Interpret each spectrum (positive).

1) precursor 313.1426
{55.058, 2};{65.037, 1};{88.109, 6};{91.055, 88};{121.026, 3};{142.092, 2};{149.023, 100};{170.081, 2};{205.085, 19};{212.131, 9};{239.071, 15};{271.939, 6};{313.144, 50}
Likely Benzyl butyl phthalate, CCCCOC(=O)c1ccccc1C(=O)OCc1ccccc1 or a close isomer (C19H20O4, [M+H]+). Retention time: 7.8 min.
Candidates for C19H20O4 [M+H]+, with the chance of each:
  45% Benzyl butyl phthalate, CCCCOC(=O)c1ccccc1C(=O)OCc1ccccc1
  55% not listed
Assigned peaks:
  313.144 C19H21O4+ precursor
  239.071 C15H11O3+ (C4H10O lost)
  149.023 C8H5O3+
  91.055 C7H7+

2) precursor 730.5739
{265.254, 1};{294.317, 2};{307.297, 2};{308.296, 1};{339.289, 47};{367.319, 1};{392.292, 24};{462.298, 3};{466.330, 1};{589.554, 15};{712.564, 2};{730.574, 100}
Tentatively the lipid PE O-36:2 (C41H80NO7P, [M+H]+). Retention time: 7.8 min.
Assigned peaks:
  730.574 C41H81NO7P+ precursor
  712.564 C41H79NO6P+ (H2O lost)
  589.554 C39H73O3+
  462.298 C23H45NO6P+
  392.292 C20H43NO4P+
  339.289 C21H39O3+

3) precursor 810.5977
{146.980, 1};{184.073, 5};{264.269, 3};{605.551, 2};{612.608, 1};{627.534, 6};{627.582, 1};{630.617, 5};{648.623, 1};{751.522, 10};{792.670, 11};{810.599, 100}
Tentative composition C46H85NO8P+. This ion alone may not settle the call. Retention time: 7.8 min.
Assigned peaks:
  810.599 C46H85NO8P+ precursor
  630.617 C42H80NO2+
  627.582 C39H80O3P+
  627.534 C41H71O4+
  612.608 C42H78NO+
  605.551 C39H73O4+
  264.269 C18H34N+
  184.073 C5H15NO4P+

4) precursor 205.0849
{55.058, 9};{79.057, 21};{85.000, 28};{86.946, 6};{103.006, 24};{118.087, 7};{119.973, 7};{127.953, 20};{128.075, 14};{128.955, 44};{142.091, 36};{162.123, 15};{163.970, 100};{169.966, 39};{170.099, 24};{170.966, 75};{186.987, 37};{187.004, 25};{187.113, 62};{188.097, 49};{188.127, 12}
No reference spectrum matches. No formula scored well. Retention time: 7.9 min.

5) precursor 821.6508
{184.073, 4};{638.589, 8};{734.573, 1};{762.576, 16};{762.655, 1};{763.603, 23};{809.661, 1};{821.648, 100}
Probably SM 41:2;O2, C46H91N2O6P, as [M+Na]+. Retention time: 7.9 min.
Assigned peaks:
  821.648 C46H91N2NaO6P+ precursor
  763.603 C44H85NaO6P+ (C2H6N2 lost)
  762.576 C43H82NNaO6P+ (C3H9N lost)
  638.589 C43H76NO2+

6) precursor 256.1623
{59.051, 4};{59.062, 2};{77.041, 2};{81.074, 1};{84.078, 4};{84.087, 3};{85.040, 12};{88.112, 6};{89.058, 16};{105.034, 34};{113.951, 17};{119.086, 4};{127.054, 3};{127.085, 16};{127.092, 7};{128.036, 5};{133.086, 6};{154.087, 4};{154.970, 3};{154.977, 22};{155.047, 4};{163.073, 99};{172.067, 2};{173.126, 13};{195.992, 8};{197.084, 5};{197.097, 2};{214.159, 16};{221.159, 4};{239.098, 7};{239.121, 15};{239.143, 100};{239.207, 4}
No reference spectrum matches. No formula scored well. By mass alone: 133.086 C6H13O3+, 88.112 C5H14N+. Retention time: 7.9 min.

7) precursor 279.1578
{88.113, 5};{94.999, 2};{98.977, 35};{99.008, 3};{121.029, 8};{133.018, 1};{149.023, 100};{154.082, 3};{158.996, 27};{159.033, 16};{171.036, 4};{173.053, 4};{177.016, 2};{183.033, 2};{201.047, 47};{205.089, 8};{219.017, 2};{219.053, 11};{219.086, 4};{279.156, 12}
Likely calcium adduct ion: CaC10H27N2O4+. Retention time: 7.9 min.

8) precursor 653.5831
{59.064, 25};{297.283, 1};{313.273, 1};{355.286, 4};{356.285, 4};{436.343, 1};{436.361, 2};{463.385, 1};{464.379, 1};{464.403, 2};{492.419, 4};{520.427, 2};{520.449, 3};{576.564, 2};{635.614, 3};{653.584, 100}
The ion is C39H77N2O5+. This ion alone may not settle the call. Retention time: 7.9 min.

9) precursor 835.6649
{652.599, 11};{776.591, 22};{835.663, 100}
C47H93N2NaO6P+; most likely C47H93N2O6P as [M+Na]+. No structure assigned. Retention time: 8.0 min.
Assigned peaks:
  835.663 C47H93N2NaO6P+ precursor
  776.591 C44H84NNaO6P+ (C3H9N lost)

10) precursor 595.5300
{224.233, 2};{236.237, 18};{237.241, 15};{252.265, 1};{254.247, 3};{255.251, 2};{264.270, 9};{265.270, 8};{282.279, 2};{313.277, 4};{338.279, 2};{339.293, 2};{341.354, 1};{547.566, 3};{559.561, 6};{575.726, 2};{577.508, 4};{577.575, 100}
Tentative composition C37H71O5+. Some main peaks are unassigned, so the spectrum may be mixed. Retention time: 8.0 min.

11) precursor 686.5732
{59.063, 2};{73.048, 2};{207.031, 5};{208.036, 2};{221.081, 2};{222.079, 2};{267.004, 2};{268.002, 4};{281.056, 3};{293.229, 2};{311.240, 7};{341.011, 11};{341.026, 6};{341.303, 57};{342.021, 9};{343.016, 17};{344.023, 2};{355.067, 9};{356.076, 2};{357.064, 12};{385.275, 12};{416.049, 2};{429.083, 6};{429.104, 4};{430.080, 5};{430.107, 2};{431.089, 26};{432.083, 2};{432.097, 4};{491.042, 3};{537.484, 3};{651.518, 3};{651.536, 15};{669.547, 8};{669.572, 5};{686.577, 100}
The ion is C43H76NO5+. Retention time: 8.0 min.

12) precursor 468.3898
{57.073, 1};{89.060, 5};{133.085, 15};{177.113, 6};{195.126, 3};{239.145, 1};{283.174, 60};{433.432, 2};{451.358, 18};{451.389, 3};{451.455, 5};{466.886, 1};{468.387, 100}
[M+NH4]+ of C24H50O7; a weak lead is Hexaethylene glycol monododecyl ether, CCCCCCCCCCCCOCCOCCOCCOCCOCCOCCO or something close to it. Retention time: 8.1 min.
Candidates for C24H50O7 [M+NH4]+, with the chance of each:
  28% Hexaethylene glycol monododecyl ether, CCCCCCCCCCCCOCCOCCOCCOCCOCCOCCO
  4% CCCCCCCCCCC(C)OCCOCCOCCOCCOCCOCCO (in silico)
  3% CCCCCCCC(CCCC)OCCOCCOCCOCCOCCOCCO
  65% not listed
Assigned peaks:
  468.387 C24H54NO7+ precursor
  283.174 C12H27O7+

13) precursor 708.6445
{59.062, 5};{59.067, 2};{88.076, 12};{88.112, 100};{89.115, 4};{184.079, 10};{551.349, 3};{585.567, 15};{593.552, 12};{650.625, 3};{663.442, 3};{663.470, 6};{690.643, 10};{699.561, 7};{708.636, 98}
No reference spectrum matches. No formula scored well. By mass alone: 88.112 C5H14N+, 88.076 C4H10NO+. Retention time: 8.1 min.

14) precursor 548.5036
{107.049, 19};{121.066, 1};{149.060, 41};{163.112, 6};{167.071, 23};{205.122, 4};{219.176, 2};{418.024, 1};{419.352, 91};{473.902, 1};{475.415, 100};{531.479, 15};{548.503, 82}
Likely Irganox 1076, CCCCCCCCCCCCCCCCCCOC(=O)CCc1cc(C(C)(C)C)c(O)c(C(C)(C)C)c1 or a close isomer (C35H62O3, [M+NH4]+). Retention time: 8.1 min.
Candidates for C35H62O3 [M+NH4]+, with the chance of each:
  39% Irganox 1076, CCCCCCCCCCCCCCCCCCOC(=O)CCc1cc(C(C)(C)C)c(O)c(C(C)(C)C)c1
  3% octadecyl 3-(2,3-ditert-butyl-4-hydroxyphenyl)propanoate, CCCCCCCCCCCCCCCCCCOC(=O)CCc1ccc(O)c(C(C)(C)C)c1C(C)(C)C
  58% not listed
Assigned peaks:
  548.503 C35H66NO3+ precursor
  531.479 C35H63O3+ (NH3 lost)
  475.415 C31H55O3+ (C4H11N lost)
  419.352 C27H47O3+
  167.071 C9H11O3+
  163.112 C11H15O+
  149.060 C9H9O2+
  107.049 C7H7O+

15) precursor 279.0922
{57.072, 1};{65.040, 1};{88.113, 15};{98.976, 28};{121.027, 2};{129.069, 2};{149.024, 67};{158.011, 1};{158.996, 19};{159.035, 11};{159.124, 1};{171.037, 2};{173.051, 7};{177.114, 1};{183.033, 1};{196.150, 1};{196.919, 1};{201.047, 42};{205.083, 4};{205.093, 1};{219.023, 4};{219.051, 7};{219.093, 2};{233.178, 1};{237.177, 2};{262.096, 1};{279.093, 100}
The ion is C18H16OP+. Retention time: 8.1 min.

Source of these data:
Source: Homo sapiens
Method: positive mode
Material: postmortem serum
Clinical group: Sudden Infant Death Syndrome
Data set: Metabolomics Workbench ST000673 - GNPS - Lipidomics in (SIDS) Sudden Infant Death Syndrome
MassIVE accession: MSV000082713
